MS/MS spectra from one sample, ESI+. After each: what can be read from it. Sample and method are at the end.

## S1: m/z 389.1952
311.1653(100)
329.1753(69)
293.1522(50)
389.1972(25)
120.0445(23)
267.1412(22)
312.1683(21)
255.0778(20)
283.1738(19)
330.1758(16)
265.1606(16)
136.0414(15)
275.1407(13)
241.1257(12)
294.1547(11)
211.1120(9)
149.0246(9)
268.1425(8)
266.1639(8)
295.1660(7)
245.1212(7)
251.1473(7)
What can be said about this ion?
C22H29O6+; most likely C22H28O6 as [M+H]+. No structure assigned. (p = 0.90). Observed at 594 s.
Annotated peaks: 149.0246 = C8H5O3+; 211.1120 = C15H15O+; 251.1473 = C11H23O6+; 265.1606 = C19H21O+; 275.1407 = C20H19O+; 293.1522 = C20H21O2+ loss of C2H8O4; 295.1660 = C20H23O2+ loss of C2H6O4; 311.1653 = C20H23O3+ loss of C2H6O3; 329.1753 = C20H25O4+ loss of C2H4O2; 389.1972 = C22H29O6+ precursor

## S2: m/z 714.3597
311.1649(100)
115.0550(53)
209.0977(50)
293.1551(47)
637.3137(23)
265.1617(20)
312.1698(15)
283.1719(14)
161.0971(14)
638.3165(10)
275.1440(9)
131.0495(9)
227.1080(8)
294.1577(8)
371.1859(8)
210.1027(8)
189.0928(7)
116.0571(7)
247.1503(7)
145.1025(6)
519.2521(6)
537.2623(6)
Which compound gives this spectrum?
C42H52NO9+; most likely C42H48O9 as [M+NH4]+. No structure assigned. (p = 0.84). Observed at 730 s.
Annotated peaks: 115.0550 = C9H7+; 131.0495 = C9H7O+; 145.1025 = C11H13+; 161.0971 = C11H13O+; 189.0928 = C12H13O2+; 209.0977 = C15H13O+; 227.1080 = C15H15O2+; 247.1503 = C19H19+; 265.1617 = C12H25O6+; 275.1440 = C20H19O+; 293.1551 = C20H21O2+; 311.1649 = C20H23O3+; 371.1859 = C22H27O5+; 537.2623 = C35H37O5+; 637.3137 = C40H45O7+ loss of C2H7NO2

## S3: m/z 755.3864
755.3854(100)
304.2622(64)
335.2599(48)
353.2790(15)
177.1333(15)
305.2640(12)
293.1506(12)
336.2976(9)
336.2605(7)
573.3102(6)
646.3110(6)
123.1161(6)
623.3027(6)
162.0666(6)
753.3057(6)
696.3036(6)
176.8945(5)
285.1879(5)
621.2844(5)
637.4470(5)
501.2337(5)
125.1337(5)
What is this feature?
Best ion formula, uncertain: C44H55N2O9+. This ion alone may not settle the call. (p = 0.66). Observed at 728 s.
Annotated peaks: 123.1161 = C9H15+; 125.1337 = C9H17+; 304.2622 = C20H34NO+; 501.2337 = C30H33N2O5+; 623.3027 = C39H43O7+; 646.3110 = C41H44NO6+; 755.3854 = C44H55N2O9+ precursor

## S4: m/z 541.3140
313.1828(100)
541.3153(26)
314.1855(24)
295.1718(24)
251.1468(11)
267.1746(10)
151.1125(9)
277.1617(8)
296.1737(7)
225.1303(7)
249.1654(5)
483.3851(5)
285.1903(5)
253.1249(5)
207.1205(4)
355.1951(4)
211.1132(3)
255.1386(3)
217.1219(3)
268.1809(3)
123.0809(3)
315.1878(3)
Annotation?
Formula candidates: C32H45O7+ (score 0.22, explains 89%). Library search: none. Observed at 702 s.

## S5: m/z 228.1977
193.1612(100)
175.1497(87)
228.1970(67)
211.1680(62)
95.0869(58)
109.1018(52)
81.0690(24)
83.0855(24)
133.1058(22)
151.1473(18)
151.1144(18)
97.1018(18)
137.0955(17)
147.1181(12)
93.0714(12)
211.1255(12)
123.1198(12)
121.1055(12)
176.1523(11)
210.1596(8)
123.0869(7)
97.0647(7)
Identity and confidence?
Precursor loses H2O + NH3 to 193.1612. Low-mass fragments fit 109.1018 C8H13+, 97.1018 C7H13+, 95.0869 C7H11+, 83.0855 C6H11+. No confident formula. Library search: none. Observed at 727 s.

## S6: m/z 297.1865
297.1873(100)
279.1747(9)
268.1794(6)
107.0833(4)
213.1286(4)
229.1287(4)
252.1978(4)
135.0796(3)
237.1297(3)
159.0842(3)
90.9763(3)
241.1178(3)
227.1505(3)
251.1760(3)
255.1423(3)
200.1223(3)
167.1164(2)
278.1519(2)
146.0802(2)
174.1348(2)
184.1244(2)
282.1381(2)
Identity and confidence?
Best ion formula, uncertain: C20H25O2+. Observed at 683 s.

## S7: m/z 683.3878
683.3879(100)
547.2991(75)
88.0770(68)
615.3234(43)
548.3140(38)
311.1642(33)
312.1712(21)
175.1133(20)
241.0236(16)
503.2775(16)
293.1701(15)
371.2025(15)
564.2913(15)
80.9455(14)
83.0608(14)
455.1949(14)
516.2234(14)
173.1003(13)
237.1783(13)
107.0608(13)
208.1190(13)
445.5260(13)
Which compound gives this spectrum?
Precursor loses C5H8 to 615.3234. Low-mass fragments fit 88.0770 C4H10NO+, 83.0608 C4H7N2+. No confident formula. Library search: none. Observed at 676 s.

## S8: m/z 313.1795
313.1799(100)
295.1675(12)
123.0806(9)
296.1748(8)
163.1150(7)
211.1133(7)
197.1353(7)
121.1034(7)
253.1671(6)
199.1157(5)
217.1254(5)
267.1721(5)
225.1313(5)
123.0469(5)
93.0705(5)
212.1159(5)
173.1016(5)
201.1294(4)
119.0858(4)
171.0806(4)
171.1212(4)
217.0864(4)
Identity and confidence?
The ion is C20H25O3+. Observed at 759 s.

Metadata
Acquired on: Maxis II q-TOF
Preparation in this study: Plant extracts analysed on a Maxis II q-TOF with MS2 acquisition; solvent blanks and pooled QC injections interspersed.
Run details: run type: pooled QC
Title: Various plant parts
Repository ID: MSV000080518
